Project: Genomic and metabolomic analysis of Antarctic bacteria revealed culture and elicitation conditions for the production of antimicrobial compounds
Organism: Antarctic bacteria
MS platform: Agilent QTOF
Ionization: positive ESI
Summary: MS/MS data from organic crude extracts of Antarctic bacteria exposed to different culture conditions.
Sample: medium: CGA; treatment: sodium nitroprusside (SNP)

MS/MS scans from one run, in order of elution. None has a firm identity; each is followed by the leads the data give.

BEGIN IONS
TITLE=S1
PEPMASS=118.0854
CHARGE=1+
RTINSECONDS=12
55.934 221
58.064 999 C3H8N+ (C2H4O2 lost)
END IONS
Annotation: Ion formula C5H12NO2+; adduct and structure open. Confidence 0.98.

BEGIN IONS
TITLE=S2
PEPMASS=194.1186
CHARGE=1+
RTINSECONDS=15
51.023 425 C4H3+
53.036 194
56.965 128
58.063 100 C3H8N+
62.931 44
63.023 282 C5H3+
65.037 456 C5H5+
72.937 321
77.038 999 C6H5+
78.039 246
89.036 84
END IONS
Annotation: Tentative composition C11H16NO2+. A better scan would help confirm this. Confidence 0.59.

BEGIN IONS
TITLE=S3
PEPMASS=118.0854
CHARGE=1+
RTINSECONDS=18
55.935 490
58.065 999 C3H8N+ (C2H4O2 lost)
62.953 340
74.249 42
END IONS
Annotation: Ion formula C5H12NO2+; adduct and structure open. Confidence 0.96.

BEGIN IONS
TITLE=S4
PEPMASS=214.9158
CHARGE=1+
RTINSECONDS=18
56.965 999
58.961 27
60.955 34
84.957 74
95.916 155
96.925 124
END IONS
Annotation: Likely inorganic or metal-containing ion. Confidence 0.80.

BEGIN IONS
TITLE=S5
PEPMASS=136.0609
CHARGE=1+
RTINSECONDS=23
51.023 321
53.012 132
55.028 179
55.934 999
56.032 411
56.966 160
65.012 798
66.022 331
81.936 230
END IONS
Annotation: Ion formula C5H6N5+; adduct and structure open. Much of the strong signal is not assigned to this ion.

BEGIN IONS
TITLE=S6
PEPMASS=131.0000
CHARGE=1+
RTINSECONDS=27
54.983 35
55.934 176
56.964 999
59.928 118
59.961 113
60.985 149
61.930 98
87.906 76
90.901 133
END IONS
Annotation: Likely inorganic or metal-containing ion. Confidence 0.80.

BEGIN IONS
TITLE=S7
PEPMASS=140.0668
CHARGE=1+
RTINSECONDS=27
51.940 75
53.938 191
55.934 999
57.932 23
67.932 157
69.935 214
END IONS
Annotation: Tentative composition C5H11NNaO2+. Another ion of the same compound would help confirm this. Much of the strong signal is not assigned to this ion.

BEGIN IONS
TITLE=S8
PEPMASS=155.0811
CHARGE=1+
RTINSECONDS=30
51.020 160
55.042 75
55.934 323
56.933 247
58.030 88 C2H4NO+ (C5H7NO lost)
59.931 52
60.985 183
67.040 245
70.063 999 C4H8N+ (C3H3NO2 lost)
71.067 69
82.067 305
END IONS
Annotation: Ion C7H11N2O2+, likely [M+H]+ of C7H10N2O2; structure open. A better scan would help confirm this. Confidence 0.93.
Possible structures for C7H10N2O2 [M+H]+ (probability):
- Cyclo-prolylglycine, O=C1NCC(=O)N2CCCC12, p=0.31
- other, p=0.69
